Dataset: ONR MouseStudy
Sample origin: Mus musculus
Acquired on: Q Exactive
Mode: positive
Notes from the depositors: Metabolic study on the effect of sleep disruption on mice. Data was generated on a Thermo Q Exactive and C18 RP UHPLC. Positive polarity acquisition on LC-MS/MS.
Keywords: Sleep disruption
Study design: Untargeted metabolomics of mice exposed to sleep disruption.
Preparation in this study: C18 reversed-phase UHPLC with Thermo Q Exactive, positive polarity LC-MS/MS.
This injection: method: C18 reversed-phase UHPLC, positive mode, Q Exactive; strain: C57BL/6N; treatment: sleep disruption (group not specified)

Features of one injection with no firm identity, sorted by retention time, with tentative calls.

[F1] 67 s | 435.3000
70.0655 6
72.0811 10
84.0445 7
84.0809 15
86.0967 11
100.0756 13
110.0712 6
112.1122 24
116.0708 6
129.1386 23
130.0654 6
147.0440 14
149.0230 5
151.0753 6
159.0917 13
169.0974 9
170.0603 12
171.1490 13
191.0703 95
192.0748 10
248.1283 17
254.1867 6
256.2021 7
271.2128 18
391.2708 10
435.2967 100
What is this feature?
Best ion formula, uncertain: C23H39N4O4+. Estimated probability 0.74.
Peaks: 435.2967 C23H39N4O4+ (precursor); 391.2708 C21H35N4O3+ loss of C2H4O; 271.2128 C13H27N4O2+; 256.2021 C13H26N3O2+; 254.1867 C13H24N3O2+; 248.1283 C14H18NO3+; 191.0703 C11H11O3+; 171.1490 C9H19N2O+; 170.0603 C11H8NO+; 169.0974 C8H13N2O2+; 159.0917 C10H11N2+; 151.0753 C9H11O2+; 149.0230 C8H5O3+; 147.0440 C9H7O2+; 130.0654 C9H8N+; 129.1386 C7H17N2+; 116.0708 C5H10NO2+; 112.1122 C7H14N+; 110.0712 C5H8N3+; 100.0756 C5H10NO+; 86.0967 C5H12N+; 84.0809 C5H10N+; 84.0445 C4H6NO+; 72.0811 C4H10N+; 70.0655 C4H8N+

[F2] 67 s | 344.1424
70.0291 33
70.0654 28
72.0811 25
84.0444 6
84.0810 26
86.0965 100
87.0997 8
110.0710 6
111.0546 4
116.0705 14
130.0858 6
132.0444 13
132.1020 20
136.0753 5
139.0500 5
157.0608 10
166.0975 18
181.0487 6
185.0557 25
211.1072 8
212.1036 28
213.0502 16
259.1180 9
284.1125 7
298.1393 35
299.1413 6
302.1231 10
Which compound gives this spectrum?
Small ions: 157.0608 C6H9N2O3+, 116.0705 C5H10NO2+, 110.0710 C5H8N3+, 86.0965 C5H12N+, 84.0810 C5H10N+, 84.0444 C4H6NO+, 72.0811 C4H10N+, 70.0654 C4H8N+, 70.0291 C3H4NO+. Often a marker: 86.0965 (leucine or isoleucine immonium), 84.0810 (lysine or pipecolate immonium), 70.0654 (proline immonium); isomers are possible. No formula scored well. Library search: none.

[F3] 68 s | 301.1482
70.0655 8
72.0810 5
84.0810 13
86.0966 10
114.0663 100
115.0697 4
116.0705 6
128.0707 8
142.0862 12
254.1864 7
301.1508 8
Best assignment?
Ion C12H21N4O5+, likely [M+H]+ of C12H20N4O5; structure open. Estimated probability 0.85.
Peaks: 301.1508 C12H21N4O5+ (precursor); 142.0862 C7H12NO2+; 128.0707 C6H10NO2+; 114.0663 C4H8N3O+; 86.0966 C5H12N+; 84.0810 C5H10N+; 72.0810 C4H10N+; 70.0655 C4H8N+

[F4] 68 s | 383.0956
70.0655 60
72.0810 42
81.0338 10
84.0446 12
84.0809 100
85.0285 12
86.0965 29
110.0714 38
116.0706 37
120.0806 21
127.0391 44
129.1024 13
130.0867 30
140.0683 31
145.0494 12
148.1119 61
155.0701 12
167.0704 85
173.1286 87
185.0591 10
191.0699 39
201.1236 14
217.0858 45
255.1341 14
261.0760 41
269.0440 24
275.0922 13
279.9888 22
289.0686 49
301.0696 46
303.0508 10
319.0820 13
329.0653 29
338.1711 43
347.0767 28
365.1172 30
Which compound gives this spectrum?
Precursor loses 3 H2O to 329.0653. Small ions: 148.1119 C10H14N+, 130.0867 C6H12NO2+, 120.0806 C8H10N+, 116.0706 C5H10NO2+, 86.0965 C5H12N+, 85.0285 C4H5O2+, 84.0809 C5H10N+, 84.0446 C4H6NO+, 81.0338 C5H5O+, 72.0810 C4H10N+, 70.0655 C4H8N+. Often a marker: 120.0806 (phenylalanine immonium), 86.0965 (leucine or isoleucine immonium), 84.0809 (lysine or pipecolate immonium); isomers are possible. Candidate ion formulas, none certain: C11H20N4O9P+, score 0.18. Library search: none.

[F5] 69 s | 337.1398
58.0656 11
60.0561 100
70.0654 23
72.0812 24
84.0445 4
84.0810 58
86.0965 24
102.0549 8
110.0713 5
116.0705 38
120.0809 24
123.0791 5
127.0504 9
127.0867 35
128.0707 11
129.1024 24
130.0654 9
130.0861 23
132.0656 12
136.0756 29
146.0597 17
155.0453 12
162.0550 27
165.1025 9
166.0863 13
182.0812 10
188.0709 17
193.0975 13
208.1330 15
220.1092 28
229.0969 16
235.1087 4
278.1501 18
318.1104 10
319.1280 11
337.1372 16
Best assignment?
Ion C16H21N2O6+, likely [M+H]+ of C16H20N2O6; structure open. This scan alone may not settle the call. Estimated probability 0.84.
Peaks: 337.1372 C16H21N2O6+ (precursor); 319.1280 C16H19N2O5+ loss of H2O; 235.1087 C12H15N2O3+; 229.0969 C13H13N2O2+; 220.1092 C13H16O3+•; 208.1330 C12H18NO2+; 193.0975 C10H13N2O2+; 188.0709 C11H10NO2+; 182.0812 C9H12NO3+; 166.0863 C9H12NO2+; 165.1025 C9H13N2O+; 162.0550 C9H8NO2+; 155.0453 C6H7N2O3+; 146.0597 C9H8NO+; 136.0756 C8H10NO+; 132.0656 C5H10NO3+; 130.0861 C6H12NO2+; 130.0654 C9H8N+; 129.1024 C6H13N2O+; 128.0707 C6H10NO2+; 127.0867 C6H11N2O+; 127.0504 C5H7N2O2+; 120.0809 C8H10N+; 116.0705 C5H10NO2+; 102.0549 C4H8NO2+; 86.0965 C5H12N+; 84.0810 C5H10N+; 84.0445 C4H6NO+; 72.0812 C4H10N+; 70.0654 C4H8N+; 58.0656 C3H8N+

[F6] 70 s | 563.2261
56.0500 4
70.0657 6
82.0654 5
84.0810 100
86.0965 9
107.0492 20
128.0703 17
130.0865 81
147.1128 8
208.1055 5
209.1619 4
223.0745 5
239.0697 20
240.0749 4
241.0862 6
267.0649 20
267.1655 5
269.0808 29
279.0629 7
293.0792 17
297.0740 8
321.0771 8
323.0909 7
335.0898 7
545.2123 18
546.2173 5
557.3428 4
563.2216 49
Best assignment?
Ion C27H35N2O11+, likely [M+H]+ of C27H34N2O11; structure open. Estimated probability 0.71.
Peaks: 563.2216 C27H35N2O11+ (precursor); 545.2123 C27H33N2O10+ loss of H2O; 323.0909 C19H15O5+; 293.0792 C18H13O4+; 279.0629 C12H11N2O6+; 269.0808 C16H13O4+; 267.0649 C16H11O4+; 241.0862 C15H13O3+; 239.0697 C15H11O3+; 223.0745 C15H11O2+; 147.1128 C6H15N2O2+; 130.0865 C6H12NO2+; 128.0703 C6H10NO2+; 107.0492 C7H7O+; 86.0965 C5H12N+; 84.0810 C5H10N+; 82.0654 C5H8N+; 70.0657 C4H8N+; 56.0500 C3H6N+

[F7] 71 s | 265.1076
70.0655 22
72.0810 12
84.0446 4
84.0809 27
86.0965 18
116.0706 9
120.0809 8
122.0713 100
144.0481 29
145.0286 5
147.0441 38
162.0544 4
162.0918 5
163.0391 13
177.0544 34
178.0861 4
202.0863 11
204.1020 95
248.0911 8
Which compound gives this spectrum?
Small ions: 120.0809 C8H10N+, 116.0706 C5H10NO2+, 86.0965 C5H12N+, 84.0809 C5H10N+, 72.0810 C4H10N+, 70.0655 C4H8N+. Often a marker: 86.0965 (leucine or isoleucine immonium), 84.0809 (lysine or pipecolate immonium), 70.0655 (proline immonium); isomers are possible. No formula scored well. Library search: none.

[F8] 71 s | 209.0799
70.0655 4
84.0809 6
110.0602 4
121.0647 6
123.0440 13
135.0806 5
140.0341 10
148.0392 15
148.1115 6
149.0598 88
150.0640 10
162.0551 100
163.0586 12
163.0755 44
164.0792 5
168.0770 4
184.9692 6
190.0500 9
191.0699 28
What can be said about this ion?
Ion C11H13O4+, likely [M+H]+ of C11H12O4; structure open. Estimated probability 0.72.
Ranked candidates for C11H12O4 [M+H]+: 5-(3,4-Dihydroxybenzyl)-4,5-dihydrofuran-2(3H)-one, O=C1CCC(Cc2ccc(O)c(O)c2)O1 (0.25); 5-(3',5'-dihydroxyphenyl)-gamma-valerolactone, O=C1CCC(Cc2cc(O)cc(O)c2)O1 (0.08); something else (0.67)
Peaks: 191.0699 C11H11O3+ loss of H2O; 163.0755 C10H11O2+ loss of CH2O2; 149.0598 C9H9O2+ loss of C2H4O2; 135.0806 C9H11O+ loss of C2H2O3; 123.0440 C7H7O2+ loss of C4H6O2; 121.0647 C8H9O+ loss of C3H4O3

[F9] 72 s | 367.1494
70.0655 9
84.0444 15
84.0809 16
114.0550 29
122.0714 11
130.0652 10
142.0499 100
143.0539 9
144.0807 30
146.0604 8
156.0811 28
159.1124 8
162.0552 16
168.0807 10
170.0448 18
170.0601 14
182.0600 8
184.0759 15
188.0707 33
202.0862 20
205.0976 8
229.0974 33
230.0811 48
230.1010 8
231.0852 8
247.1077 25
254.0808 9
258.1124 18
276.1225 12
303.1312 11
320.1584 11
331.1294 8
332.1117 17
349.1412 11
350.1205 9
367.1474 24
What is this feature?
Ion C17H23N2O7+, likely [M+H]+ of C17H22N2O7; structure open. Estimated probability 0.70.
Peaks: 367.1474 C17H23N2O7+ (precursor); 349.1412 C17H21N2O6+ loss of H2O; 332.1117 C17H18NO6+ loss of H2O + NH3; 331.1294 C17H19N2O5+ loss of 2 H2O; 303.1312 C13H21NO7+•; 276.1225 C15H18NO4+ loss of C2H5NO3; 258.1124 C15H16NO3+; 254.0808 C15H12NO3+; 247.1077 C13H15N2O3+; 230.0811 C13H12NO3+; 229.0974 C13H13N2O2+; 205.0976 C11H13N2O2+; 202.0862 C12H12NO2+; 188.0707 C11H10NO2+; 184.0759 C12H10NO+; 182.0600 C12H8NO+; 170.0601 C11H8NO+; 170.0448 C7H8NO4+; 168.0807 C12H10N+; 162.0552 C9H8NO2+; 159.1124 C7H15N2O2+; 156.0811 C11H10N+; 146.0604 C9H8NO+; 144.0807 C10H10N+; 142.0499 C6H8NO3+; 130.0652 C9H8N+; 114.0550 C5H8NO2+; 84.0809 C5H10N+; 84.0444 C4H6NO+; 70.0655 C4H8N+

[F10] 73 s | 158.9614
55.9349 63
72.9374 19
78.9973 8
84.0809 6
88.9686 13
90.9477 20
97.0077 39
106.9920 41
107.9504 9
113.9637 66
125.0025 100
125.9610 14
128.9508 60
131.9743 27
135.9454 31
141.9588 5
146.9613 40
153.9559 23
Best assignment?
Likely inorganic or metal-containing ion. Estimated probability 0.80.

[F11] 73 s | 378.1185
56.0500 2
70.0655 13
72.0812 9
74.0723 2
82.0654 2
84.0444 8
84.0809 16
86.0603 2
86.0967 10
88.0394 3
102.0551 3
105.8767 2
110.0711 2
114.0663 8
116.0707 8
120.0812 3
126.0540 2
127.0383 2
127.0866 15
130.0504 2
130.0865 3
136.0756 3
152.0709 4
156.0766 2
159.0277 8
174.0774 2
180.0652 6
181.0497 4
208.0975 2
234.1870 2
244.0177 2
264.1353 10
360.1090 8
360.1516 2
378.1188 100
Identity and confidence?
Precursor loses H2O to 360.1090. Small ions: 156.0766 C6H10N3O2+, 152.0709 C8H10NO2+, 130.0865 C6H12NO2+, 130.0504 C5H8NO3+, 120.0812 C8H10N+, 116.0707 C5H10NO2+, 110.0711 C5H8N3+, 102.0551 C4H8NO2+, 88.0394 C3H6NO2+, 86.0967 C5H12N+, 86.0603 C4H8NO+, 84.0809 C5H10N+, 84.0444 C4H6NO+, 82.0654 C5H8N+, 72.0812 C4H10N+, 70.0655 C4H8N+, 56.0500 C3H6N+. Often a marker: 120.0812 (phenylalanine immonium), 86.0967 (leucine or isoleucine immonium), 84.0809 (lysine or pipecolate immonium); isomers are possible. No formula scored well. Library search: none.

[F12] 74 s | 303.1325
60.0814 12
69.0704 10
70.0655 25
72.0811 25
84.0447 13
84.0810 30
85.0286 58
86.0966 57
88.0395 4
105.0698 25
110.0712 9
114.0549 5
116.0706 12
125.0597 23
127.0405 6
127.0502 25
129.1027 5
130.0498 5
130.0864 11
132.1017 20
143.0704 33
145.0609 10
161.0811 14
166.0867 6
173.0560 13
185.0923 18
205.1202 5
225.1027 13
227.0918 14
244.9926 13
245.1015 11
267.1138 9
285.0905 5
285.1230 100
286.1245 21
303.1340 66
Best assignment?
Best ion formula, uncertain: C16H19N2O4+. This scan alone may not settle the call. Estimated probability 0.73.
Peaks: 303.1340 C16H19N2O4+ (precursor); 285.1230 C16H17N2O3+ loss of H2O; 267.1138 C16H15N2O2+ loss of 2 H2O; 225.1027 C14H13N2O+ loss of C2H6O3; 185.0923 C8H13N2O3+; 173.0560 C6H9N2O4+; 166.0867 C9H12NO2+; 161.0811 C7H13O4+; 145.0609 C5H9N2O3+; 143.0704 C7H11O3+; 132.1017 C6H14NO2+; 130.0864 C6H12NO2+; 130.0498 C5H8NO3+; 129.1027 C6H13N2O+; 127.0502 C5H7N2O2+; 125.0597 C7H9O2+; 116.0706 C5H10NO2+; 114.0549 C5H8NO2+; 105.0698 C8H9+; 88.0395 C3H6NO2+; 86.0966 C5H12N+; 85.0286 C4H5O2+; 84.0810 C5H10N+; 84.0447 C4H6NO+; 72.0811 C4H10N+; 70.0655 C4H8N+; 69.0704 C5H9+; 60.0814 C3H10N+

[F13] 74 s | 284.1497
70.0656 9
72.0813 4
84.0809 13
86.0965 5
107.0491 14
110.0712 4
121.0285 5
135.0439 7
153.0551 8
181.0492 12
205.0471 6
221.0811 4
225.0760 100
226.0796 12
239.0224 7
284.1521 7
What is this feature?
Ion C14H22NO5+, likely [M]+ of C14H22NO5; structure open. This scan alone may not settle the call. Estimated probability 0.86.
Ranked candidates for C14H22NO5 [M]+: COc1cc(C(=O)OCC[N+](C)(C)C)cc(OC)c1O (in silico) (0.17); something else (0.83)
Peaks: 284.1521 C14H22NO5+ (precursor); 225.0760 C11H13O5+ loss of C3H9N; 221.0811 C12H13O4+ loss of C2H9NO; 181.0492 C9H9O4+; 153.0551 C8H9O3+; 135.0439 C8H7O2+; 121.0285 C7H5O2+; 107.0491 C7H7O+; 86.0965 C5H12N+; 84.0809 C5H10N+; 72.0813 C4H10N+; 70.0656 C4H8N+

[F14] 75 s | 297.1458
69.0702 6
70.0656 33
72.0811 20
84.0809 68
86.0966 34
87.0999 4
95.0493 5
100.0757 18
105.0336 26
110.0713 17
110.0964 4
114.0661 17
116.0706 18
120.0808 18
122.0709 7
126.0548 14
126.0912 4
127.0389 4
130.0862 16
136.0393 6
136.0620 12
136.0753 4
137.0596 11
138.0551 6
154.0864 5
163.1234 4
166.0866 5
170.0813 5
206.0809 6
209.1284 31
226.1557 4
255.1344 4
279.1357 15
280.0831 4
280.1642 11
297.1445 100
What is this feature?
Best ion formula, uncertain: C14H21N2O5+. This scan alone may not settle the call. Estimated probability 0.73.
Peaks: 297.1445 C14H21N2O5+ (precursor); 279.1357 C14H19N2O4+ loss of H2O; 255.1344 C12H19N2O4+ loss of C2H2O; 209.1284 C11H17N2O2+ loss of C3H4O3; 206.0809 C11H12NO3+ loss of C3H9NO2; 170.0813 C8H12NO3+; 166.0866 C9H12NO2+; 163.1234 C10H15N2+; 154.0864 C8H12NO2+; 138.0551 C7H8NO2+; 137.0596 C8H9O2+; 136.0753 C8H10NO+; 136.0393 C7H6NO2+; 130.0862 C6H12NO2+; 127.0389 C6H7O3+; 126.0912 C7H12NO+; 126.0548 C6H8NO2+; 120.0808 C8H10N+; 116.0706 C5H10NO2+; 110.0964 C7H12N+; 105.0336 C7H5O+; 100.0757 C5H10NO+; 95.0493 C6H7O+; 86.0966 C5H12N+; 84.0809 C5H10N+; 72.0811 C4H10N+; 70.0656 C4H8N+; 69.0702 C5H9+

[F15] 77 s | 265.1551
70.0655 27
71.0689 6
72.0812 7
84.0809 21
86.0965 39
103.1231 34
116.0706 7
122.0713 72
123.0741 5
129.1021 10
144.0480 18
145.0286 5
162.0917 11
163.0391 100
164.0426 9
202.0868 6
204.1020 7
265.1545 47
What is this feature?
Best ion formula, uncertain: C14H21N2O3+. Estimated probability 0.58.
Ranked candidates for C14H20N2O3 [M+H]+: N-(5-aminopentyl)-3-(3,4-dihydroxyphenyl)prop-2-enamide, NCCCCCNC(=O)C=Cc1ccc(O)c(O)c1 (in silico) (0.11); something else (0.89)
Peaks: 265.1545 C14H21N2O3+ (precursor); 204.1020 C12H14NO2+ loss of C2H7NO; 202.0868 C12H12NO2+ loss of C2H9NO; 163.0391 C9H7O3+; 162.0917 C10H12NO+; 145.0286 C9H5O2+; 129.1021 C6H13N2O+; 116.0706 C5H10NO2+; 103.1231 C5H15N2+; 86.0965 C5H12N+; 84.0809 C5H10N+; 72.0812 C4H10N+; 70.0655 C4H8N+

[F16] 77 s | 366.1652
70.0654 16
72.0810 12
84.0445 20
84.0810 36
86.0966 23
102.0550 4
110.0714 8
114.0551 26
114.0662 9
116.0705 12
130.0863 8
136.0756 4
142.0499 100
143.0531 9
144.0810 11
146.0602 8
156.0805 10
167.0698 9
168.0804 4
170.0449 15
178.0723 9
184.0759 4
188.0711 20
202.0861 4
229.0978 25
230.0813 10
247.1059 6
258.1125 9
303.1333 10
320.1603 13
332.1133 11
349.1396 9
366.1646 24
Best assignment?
Best ion formula, uncertain: C17H24N3O6+. Estimated probability 0.57.
Peaks: 366.1646 C17H24N3O6+ (precursor); 349.1396 C17H21N2O6+ loss of NH3; 320.1603 C16H22N3O4+ loss of CH2O2; 303.1333 C16H19N2O4+ loss of CH5NO2; 258.1125 C15H16NO3+; 230.0813 C13H12NO3+; 229.0978 C13H13N2O2+; 202.0861 C12H12NO2+; 188.0711 C11H10NO2+; 184.0759 C12H10NO+; 170.0449 C7H8NO4+; 168.0804 C12H10N+; 167.0698 C9H11O3+; 156.0805 C11H10N+; 146.0602 C9H8NO+; 144.0810 C10H10N+; 142.0499 C6H8NO3+; 136.0756 C8H10NO+; 130.0863 C6H12NO2+; 116.0705 C5H10NO2+; 114.0662 C4H8N3O+; 114.0551 C5H8NO2+; 110.0714 C5H8N3+; 102.0550 C4H8NO2+; 86.0966 C5H12N+; 84.0810 C5H10N+; 84.0445 C4H6NO+; 72.0810 C4H10N+; 70.0654 C4H8N+
